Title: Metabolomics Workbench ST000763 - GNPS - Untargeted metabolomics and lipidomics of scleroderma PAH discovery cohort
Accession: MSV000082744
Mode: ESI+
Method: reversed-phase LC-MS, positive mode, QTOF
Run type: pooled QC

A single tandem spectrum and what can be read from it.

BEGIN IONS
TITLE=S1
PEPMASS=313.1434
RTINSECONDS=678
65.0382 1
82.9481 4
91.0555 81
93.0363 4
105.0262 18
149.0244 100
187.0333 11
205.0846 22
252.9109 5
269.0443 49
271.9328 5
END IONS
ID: [M+H]+ of C19H20O4; a weak lead is Benzyl butyl phthalate, CCCCOC(=O)c1ccccc1C(=O)OCc1ccccc1 or something close to it.
Possible structures for C19H20O4 [M+H]+ (probability): 0.56 Benzyl butyl phthalate, CCCCOC(=O)c1ccccc1C(=O)OCc1ccccc1; 0.04 1-O-benzyl 2-O-(2-methylpropyl) benzene-1,2-dicarboxylate, CC(C)COC(=O)c1ccccc1C(=O)OCc1ccccc1; 0.40 none of these
Assigned peaks: 149.0244 C8H5O3+; 91.0555 C7H7+
